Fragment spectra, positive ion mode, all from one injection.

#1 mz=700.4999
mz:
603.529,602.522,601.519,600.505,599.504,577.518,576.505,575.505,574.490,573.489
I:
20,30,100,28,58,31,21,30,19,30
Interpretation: Not annotated. Retention 10.7 min.

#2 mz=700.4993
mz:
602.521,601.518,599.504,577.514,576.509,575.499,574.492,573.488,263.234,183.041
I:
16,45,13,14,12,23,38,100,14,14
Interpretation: Tentatively CCCCCC=CCCCCCCCC(=O)OCC(COP(=O)(O)OCC)OC(=O)CCCCCCCC=CCC=CCCCCCC or a related isomer (C39H71O8P, [M+H]+). Class: Glycerophospholipids. What was isolated is the M+1 isotope of that ion. (p = 0.52). Retention 10.9 min.

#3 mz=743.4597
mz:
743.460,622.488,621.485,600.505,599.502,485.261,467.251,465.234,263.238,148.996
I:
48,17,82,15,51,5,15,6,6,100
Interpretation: Formula candidates: C41H69NaO8P+ 0.27. Retention 12.3 min.

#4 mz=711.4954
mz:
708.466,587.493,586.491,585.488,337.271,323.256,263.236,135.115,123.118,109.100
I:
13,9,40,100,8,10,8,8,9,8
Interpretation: Tentatively CCC=CCC=CCC=CCCCCCCCCCC(=O)OC(COC(=O)CCCCCCCC=CCCCCC)COP(=O)(O)OCC or a related isomer (C40H71O8P, [M+H]+). Class: Glycerophospholipids. (p = 0.52). Retention 10.7 min.
Peaks: m/z 109.100 C8H13+; m/z 123.118 C9H15+; m/z 135.115 C10H15+; m/z 263.236 C18H31O+; m/z 323.256 C20H35O3+; m/z 337.271 C21H37O3+; m/z 585.488 C38H65O4+
Chance of each structure for C40H71O8P [M+H]+: CCCCC=CCC=CCCCCCCCC(=O)OCC(COP(=O)(O)OCC)OC(=O)CCCCCCCC=CCC=CCCCCC 0.30; CCCCC=CCC=CCCCCCCCC(=O)OC(COC(=O)CCCCCCCC=CCC=CCCCCC)COP(=O)(O)OCC (in silico) 0.05; CCC=CCC=CCC=CCCCCCCCCCC(=O)OC(COC(=O)CCCCCCCC=CCCCCC)COP(=O)(O)OCC 0.04; other 0.61

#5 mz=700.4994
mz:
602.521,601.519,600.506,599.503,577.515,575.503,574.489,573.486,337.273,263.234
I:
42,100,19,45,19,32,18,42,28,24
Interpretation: Unassigned. Retention 10.7 min.

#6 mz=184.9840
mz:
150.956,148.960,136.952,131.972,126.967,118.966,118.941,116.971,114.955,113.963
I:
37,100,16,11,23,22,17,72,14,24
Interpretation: Reads as inorganic or metal-containing ion. (p = 0.80). Retention 13.3 min.

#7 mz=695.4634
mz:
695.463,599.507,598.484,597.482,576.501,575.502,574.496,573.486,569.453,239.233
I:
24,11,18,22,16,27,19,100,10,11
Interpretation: Mass differences fit H3PO4 to 597.482. Retention 11.3 min.

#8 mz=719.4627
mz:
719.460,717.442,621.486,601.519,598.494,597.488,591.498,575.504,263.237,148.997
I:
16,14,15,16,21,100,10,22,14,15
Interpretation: Best ion formula, uncertain: C39H69NaO8P+. (p = 0.68). Retention 10.7 min.
Peaks: m/z 263.237 C18H31O+; m/z 597.488 C37H66NaO4+; m/z 621.486 C39H66NaO4+; m/z 719.460 precursor

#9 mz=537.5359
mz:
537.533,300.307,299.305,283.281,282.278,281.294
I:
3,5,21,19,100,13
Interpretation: Tentatively N-[2-(hexadecanoylamino)ethyl]hexadecanamide, CCCCCCCCCCCCCCCC(=O)NCCNC(=O)CCCCCCCCCCCCCCC or a related isomer (C34H68N2O2, [M+H]+). Class: Fatty Acyls. (p = 0.68). Retention 12.0 min.
Peaks: m/z 281.294 C18H37N2+; m/z 282.278 C18H36NO+; m/z 299.305 C18H39N2O+; m/z 537.533 precursor
Chance of each structure for C34H68N2O2 [M+H]+: N-[2-(hexadecanoylamino)ethyl]hexadecanamide, CCCCCCCCCCCCCCCC(=O)NCCNC(=O)CCCCCCCCCCCCCCC 0.68; other 0.32

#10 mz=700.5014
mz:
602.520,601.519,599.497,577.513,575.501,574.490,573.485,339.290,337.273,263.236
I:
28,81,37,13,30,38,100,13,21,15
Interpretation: Not annotated. Retention 10.8 min.

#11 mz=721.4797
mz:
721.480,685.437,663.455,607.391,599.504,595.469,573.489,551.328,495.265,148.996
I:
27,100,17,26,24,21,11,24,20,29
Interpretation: Best ion formula, uncertain: C39H71NaO8P+. Some main peaks are unassigned, so the spectrum may be mixed. Retention 11.8 min.

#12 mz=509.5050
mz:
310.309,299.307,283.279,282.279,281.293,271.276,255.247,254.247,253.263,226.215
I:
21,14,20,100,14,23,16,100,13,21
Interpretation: Tentatively N-[2-(tetradecanoylamino)ethyl]hexadecanamide, CCCCCCCCCCCCCCCC(=O)NCCNC(=O)CCCCCCCCCCCCC or a related isomer (C32H64N2O2, [M+H]+). Class: Fatty Acyls. (p = 0.50). Retention 11.2 min.
Peaks: m/z 226.215 C14H28NO+; m/z 253.263 C16H33N2+; m/z 254.247 C16H32NO+; m/z 271.276 C16H35N2O+; m/z 281.293 C18H37N2+; m/z 282.279 C18H36NO+; m/z 299.307 C18H39N2O+; m/z 310.309 C20H40NO+
Chance of each structure for C32H64N2O2 [M+H]+: N-[2-(tetradecanoylamino)ethyl]hexadecanamide, CCCCCCCCCCCCCCCC(=O)NCCNC(=O)CCCCCCCCCCCCC 0.50; other 0.50

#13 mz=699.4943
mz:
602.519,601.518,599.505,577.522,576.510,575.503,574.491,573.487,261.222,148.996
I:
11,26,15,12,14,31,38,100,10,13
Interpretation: Tentatively CCCCCC=CCC=CCCCCCCCC(=O)OC(COC(=O)CCCCCCCC=CCCCCCC)COP(=O)(O)OCC or a related isomer (C39H71O8P, [M+H]+). Class: Glycerophospholipids. (p = 0.53). Retention 11.0 min.
Peaks: m/z 261.222 C18H29O+; m/z 573.487 C37H65O4+; m/z 575.503 C37H67O4+; m/z 577.522 C37H69O4+; m/z 601.518 C39H69O4+
Chance of each structure for C39H71O8P [M+H]+: CCCCCC=CCC=CCCCCCCCC(=O)OC(COC(=O)CCCCCCCC=CCCCCCC)COP(=O)(O)OCC 0.53; CCC=CCC=CCC=CCCCCCCCCCC(=O)OC(COC(=O)CCCCCCCCCCCCC)COP(=O)(O)OCC 0.04; CCCC=CCC=CCCCCCCCC(=O)OC(COC(=O)CCCCCCCC=CCCCCCCCC)COP(=O)(O)OCC 0.03; other 0.40

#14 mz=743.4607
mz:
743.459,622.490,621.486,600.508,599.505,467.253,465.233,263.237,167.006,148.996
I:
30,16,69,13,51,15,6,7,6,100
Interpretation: Formula candidates: C41H69NaO8P+ 0.23. Retention 11.9 min.

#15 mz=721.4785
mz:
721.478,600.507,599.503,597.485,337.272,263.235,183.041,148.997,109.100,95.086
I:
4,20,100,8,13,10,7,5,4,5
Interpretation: Ion C39H71NaO8P+, likely [M+Na]+ of C39H71O8P; structure open. (p = 0.86). Retention 11.0 min.
Peaks: m/z 95.086 C7H11+; m/z 597.485 C37H66NaO4+; m/z 721.478 precursor
Chance of each structure for C39H71O8P [M+Na]+: CCC=CCC=CCC=CCCCCCCCC(=O)OC(COC(=O)CCCCCCCCCCCCCCC)COP(=O)(O)OCC 0.30; CCCCCC=CCCCCCCCC(=O)OCC(COP(=O)(O)OCC)OC(=O)CCCCCCCC=CCC=CCCCCCC 0.05; CCC=CCC=CCC=CCCCCCCCCCC(=O)OC(COC(=O)CCCCCCCCCCCCC)COP(=O)(O)OCC 0.04; other 0.61

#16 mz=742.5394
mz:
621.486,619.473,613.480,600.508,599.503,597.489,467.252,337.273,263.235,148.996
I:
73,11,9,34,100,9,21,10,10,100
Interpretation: Composition C41H77NO8P+; not identified further. (p = 0.91). Retention 10.9 min.
Peaks: m/z 263.235 C18H31O+; m/z 337.273 C21H37O3+; m/z 619.473 C34H68O7P+; m/z 621.486 C34H70O7P+

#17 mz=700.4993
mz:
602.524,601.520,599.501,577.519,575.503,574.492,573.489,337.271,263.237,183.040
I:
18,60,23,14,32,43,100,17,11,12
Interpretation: No annotation. Retention 10.8 min.

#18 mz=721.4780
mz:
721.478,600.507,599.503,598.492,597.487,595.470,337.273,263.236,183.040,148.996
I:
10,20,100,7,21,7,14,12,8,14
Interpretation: Ion C39H71NaO8P+, likely [M+Na]+ of C39H71O8P; structure open. Class: Glycerophospholipids. (p = 0.87). Retention 10.8 min.
Peaks: m/z 597.487 C37H66NaO4+; m/z 721.478 precursor
Chance of each structure for C39H71O8P [M+Na]+: CCC=CCC=CCC=CCCCCCCCC(=O)OC(COC(=O)CCCCCCCCCCCCCCC)COP(=O)(O)OCC 0.30; CCCCCC=CCCCCCCCC(=O)OCC(COP(=O)(O)OCC)OC(=O)CCCCCCCC=CCC=CCCCCCC 0.05; CCC=CCC=CCC=CCCCCCCCCCC(=O)OC(COC(=O)CCCCCCCCCCCCC)COP(=O)(O)OCC 0.04; other 0.61

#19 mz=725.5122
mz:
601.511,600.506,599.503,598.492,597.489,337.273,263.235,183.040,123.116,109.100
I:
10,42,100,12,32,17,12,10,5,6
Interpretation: Ion C41H74O8P+, likely [M+H]+ of C41H73O8P; structure open. (p = 0.98). Retention 10.8 min.
Peaks: m/z 109.100 C8H13+; m/z 123.116 C9H15+; m/z 183.040 C5H12O5P+; m/z 263.235 C18H31O+; m/z 337.273 C21H37O3+
Chance of each structure for C41H73O8P [M+H]+: CCCCCC=CCC=CCCCCCCCC(=O)OCC(COP(=O)(O)OCC)OC(=O)CCCCCCCC=CCC=CCCCCC 0.30; CCC=CCC=CCC=CCCCCCCCCCC(=O)OC(COC(=O)CCCCCCCC=CCCCCCC)COP(=O)(O)OCC 0.09; other 0.61

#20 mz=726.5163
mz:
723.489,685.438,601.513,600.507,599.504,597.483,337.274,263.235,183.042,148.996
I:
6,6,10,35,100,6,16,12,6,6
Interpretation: Formula candidates: C40H72NO10+ 0.29. Retention 11.6 min.

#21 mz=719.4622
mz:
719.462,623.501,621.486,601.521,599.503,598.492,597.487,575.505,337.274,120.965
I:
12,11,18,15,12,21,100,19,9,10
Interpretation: Best ion formula, uncertain: C39H69NaO8P+. (p = 0.68). Retention 10.6 min.
Peaks: m/z 337.274 C21H37O3+; m/z 597.487 C37H66NaO4+; m/z 621.486 C39H66NaO4+; m/z 623.501 C39H68NaO4+; m/z 719.462 precursor

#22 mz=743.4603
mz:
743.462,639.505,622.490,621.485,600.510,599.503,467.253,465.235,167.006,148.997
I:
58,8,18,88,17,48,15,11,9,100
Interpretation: Formula candidates: C41H69NaO8P+ 0.19. Retention 12.5 min.

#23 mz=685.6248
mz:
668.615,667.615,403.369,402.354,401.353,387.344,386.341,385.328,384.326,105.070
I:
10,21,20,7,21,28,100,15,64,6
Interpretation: Best ion formula, uncertain: C44H81N2O3+. (p = 0.59). Retention 11.1 min.
Peaks: m/z 105.070 C8H9+; m/z 384.326 C26H42NO+; m/z 386.341 C26H44NO+; m/z 401.353 C26H45N2O+; m/z 403.369 C26H47N2O+; m/z 667.615 C44H79N2O2+
Chance of each structure for C44H80N2O3 [M+H]+: CCCCCCCCCCCCCCCCCC(=O)NCc1cccc(CNC(=O)CCCCCCCCCCC(O)CCCCCC)c1 0.26; other 0.74

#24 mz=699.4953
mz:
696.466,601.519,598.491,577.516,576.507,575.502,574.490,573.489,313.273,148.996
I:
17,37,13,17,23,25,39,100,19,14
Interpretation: Tentatively CCCCCC=CCC=CCCCCCCCC(=O)OC(COC(=O)CCCCCCCC=CCCCCCC)COP(=O)(O)OCC or a related isomer (C39H71O8P, [M+H]+). Class: Glycerophospholipids. (p = 0.53). Retention 11.0 min.
Peaks: m/z 313.273 C19H37O3+; m/z 573.489 C37H65O4+; m/z 575.502 C37H67O4+; m/z 577.516 C37H69O4+; m/z 601.519 C39H69O4+
Chance of each structure for C39H71O8P [M+H]+: CCCCCC=CCC=CCCCCCCCC(=O)OC(COC(=O)CCCCCCCC=CCCCCCC)COP(=O)(O)OCC 0.53; CCC=CCC=CCC=CCCCCCCCCCC(=O)OC(COC(=O)CCCCCCCCCCCCC)COP(=O)(O)OCC 0.04; CCCC=CCC=CCCCCCCCC(=O)OC(COC(=O)CCCCCCCC=CCCCCCCCC)COP(=O)(O)OCC 0.03; other 0.40

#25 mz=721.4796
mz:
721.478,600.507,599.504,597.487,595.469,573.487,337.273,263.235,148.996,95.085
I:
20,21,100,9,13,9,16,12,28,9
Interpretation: Ion C39H71NaO8P+, likely [M+Na]+ of C39H71O8P; structure open. Class: Glycerophospholipids. (p = 0.87). Retention 11.2 min.
Peaks: m/z 95.085 C7H11+; m/z 597.487 C37H66NaO4+; m/z 721.478 precursor
Chance of each structure for C39H71O8P [M+Na]+: CCC=CCC=CCC=CCCCCCCCC(=O)OC(COC(=O)CCCCCCCCCCCCCCC)COP(=O)(O)OCC 0.30; CCCCCC=CCCCCCCCC(=O)OCC(COP(=O)(O)OCC)OC(=O)CCCCCCCC=CCC=CCCCCCC 0.05; CCC=CCC=CCC=CCCCCCCCCCC(=O)OC(COC(=O)CCCCCCCCCCCCC)COP(=O)(O)OCC 0.04; other 0.61

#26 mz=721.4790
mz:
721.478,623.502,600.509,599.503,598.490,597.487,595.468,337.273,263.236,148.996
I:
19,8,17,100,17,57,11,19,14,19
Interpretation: Ion C39H71NaO8P+, likely [M+Na]+ of C39H71O8P; structure open. (p = 0.86). Retention 10.8 min.
Peaks: m/z 597.487 C37H66NaO4+; m/z 623.502 C39H68NaO4+; m/z 721.478 precursor
Chance of each structure for C39H71O8P [M+Na]+: CCC=CCC=CCC=CCCCCCCCC(=O)OC(COC(=O)CCCCCCCCCCCCCCC)COP(=O)(O)OCC 0.30; CCCCCC=CCCCCCCCC(=O)OCC(COP(=O)(O)OCC)OC(=O)CCCCCCCC=CCC=CCCCCCC 0.05; CCC=CCC=CCC=CCCCCCCCCCC(=O)OC(COC(=O)CCCCCCCCCCCCC)COP(=O)(O)OCC 0.04; other 0.61

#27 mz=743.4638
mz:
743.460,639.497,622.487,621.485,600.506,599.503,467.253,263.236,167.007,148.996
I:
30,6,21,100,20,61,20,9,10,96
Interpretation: Formula candidates: C41H69NaO8P+ 0.25. Retention 11.7 min.

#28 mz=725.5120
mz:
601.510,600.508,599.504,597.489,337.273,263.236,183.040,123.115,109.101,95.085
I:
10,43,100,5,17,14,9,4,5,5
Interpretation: Ion C41H74O8P+, likely [M+H]+ of C41H73O8P; structure open. (p = 0.98). Retention 10.9 min.
Peaks: m/z 95.085 C7H11+; m/z 109.101 C8H13+; m/z 123.115 C9H15+; m/z 183.040 C5H12O5P+; m/z 263.236 C18H31O+; m/z 337.273 C21H37O3+
Chance of each structure for C41H73O8P [M+H]+: CCCCCC=CCC=CCCCCCCCC(=O)OCC(COP(=O)(O)OCC)OC(=O)CCCCCCCC=CCC=CCCCCC 0.30; CCC=CCC=CCC=CCCCCCCCCCC(=O)OC(COC(=O)CCCCCCCC=CCCCCCC)COP(=O)(O)OCC 0.09; other 0.61

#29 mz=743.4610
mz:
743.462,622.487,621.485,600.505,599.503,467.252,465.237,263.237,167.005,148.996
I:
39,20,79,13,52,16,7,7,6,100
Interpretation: Formula candidates: C41H69NaO8P+ 0.29. Retention 12.2 min.

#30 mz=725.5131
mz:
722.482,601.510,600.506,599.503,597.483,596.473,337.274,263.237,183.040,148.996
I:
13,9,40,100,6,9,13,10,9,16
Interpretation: Ion C41H74O8P+, likely [M+H]+ of C41H73O8P; structure open. (p = 0.97). Retention 11.5 min.
Peaks: m/z 183.040 C5H12O5P+; m/z 263.237 C18H31O+; m/z 337.274 C21H37O3+
Chance of each structure for C41H73O8P [M+H]+: CCCCCC=CCC=CCCCCCCCC(=O)OCC(COP(=O)(O)OCC)OC(=O)CCCCCCCC=CCC=CCCCCC 0.30; CCC=CCC=CCC=CCCCCCCCCCC(=O)OC(COC(=O)CCCCCCCC=CCCCCCC)COP(=O)(O)OCC 0.09; other 0.61

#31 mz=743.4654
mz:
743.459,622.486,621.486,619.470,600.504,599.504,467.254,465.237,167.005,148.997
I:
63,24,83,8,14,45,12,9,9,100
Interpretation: Formula candidates: C41H69NaO8P+ 0.17. Retention 12.8 min.

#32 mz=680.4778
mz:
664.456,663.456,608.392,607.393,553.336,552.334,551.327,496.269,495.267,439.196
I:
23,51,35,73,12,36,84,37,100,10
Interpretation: Likely Tris(2,4-di-tert-butylphenyl)phosphate, CC(C)(C)c1ccc(OP(=O)(Oc2ccc(C(C)(C)C)cc2C(C)(C)C)Oc2ccc(C(C)(C)C)cc2C(C)(C)C)c(C(C)(C)C)c1 (C42H63O4P, [M+NH4]+). Class: Organic phosphoric acids and derivatives. (p = 0.80). Retention 11.8 min.
Peaks: m/z 495.267 C30H40O4P+; m/z 551.327 C34H48O4P+; m/z 607.393 C38H56O4P+; m/z 663.456 C42H64O4P+
Chance of each structure for C42H63O4P [M+NH4]+: Tris(2,4-di-tert-butylphenyl)phosphate, CC(C)(C)c1ccc(OP(=O)(Oc2ccc(C(C)(C)C)cc2C(C)(C)C)Oc2ccc(C(C)(C)C)cc2C(C)(C)C)c(C(C)(C)C)c1 0.80; other 0.20

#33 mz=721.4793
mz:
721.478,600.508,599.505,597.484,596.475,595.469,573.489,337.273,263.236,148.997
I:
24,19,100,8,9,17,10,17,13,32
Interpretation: Ion C39H71NaO8P+, likely [M+Na]+ of C39H71O8P; structure open. Class: Glycerophospholipids. (p = 0.88). Retention 11.2 min.
Peaks: m/z 597.484 C37H66NaO4+; m/z 721.478 precursor
Chance of each structure for C39H71O8P [M+Na]+: CCC=CCC=CCC=CCCCCCCCC(=O)OC(COC(=O)CCCCCCCCCCCCCCC)COP(=O)(O)OCC 0.30; CCCCCC=CCCCCCCCC(=O)OCC(COP(=O)(O)OCC)OC(=O)CCCCCCCC=CCC=CCCCCCC 0.05; CCC=CCC=CCC=CCCCCCCCCCC(=O)OC(COC(=O)CCCCCCCCCCCCC)COP(=O)(O)OCC 0.04; other 0.61

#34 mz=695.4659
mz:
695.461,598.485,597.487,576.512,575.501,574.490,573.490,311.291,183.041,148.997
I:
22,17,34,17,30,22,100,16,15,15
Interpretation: Mass differences fit H3PO4 to 597.487. Retention 11.3 min.

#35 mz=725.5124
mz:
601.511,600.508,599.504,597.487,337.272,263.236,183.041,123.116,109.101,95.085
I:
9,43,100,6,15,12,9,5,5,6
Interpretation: Ion C41H74O8P+, likely [M+H]+ of C41H73O8P; structure open. (p = 0.98). Retention 10.9 min.
Peaks: m/z 95.085 C7H11+; m/z 109.101 C8H13+; m/z 123.116 C9H15+; m/z 183.041 C5H12O5P+; m/z 263.236 C18H31O+; m/z 337.272 C21H37O3+
Chance of each structure for C41H73O8P [M+H]+: CCCCCC=CCC=CCCCCCCCC(=O)OCC(COP(=O)(O)OCC)OC(=O)CCCCCCCC=CCC=CCCCCC 0.30; CCC=CCC=CCC=CCCCCCCCCCC(=O)OC(COC(=O)CCCCCCCC=CCCCCCC)COP(=O)(O)OCC 0.09; other 0.61

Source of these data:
Instrument: maXis
Method: C18 UHPLC, positive mode, maXis Impact
Run type: blank
Project: GFOP - Food - plate26 fruit/veg mixed
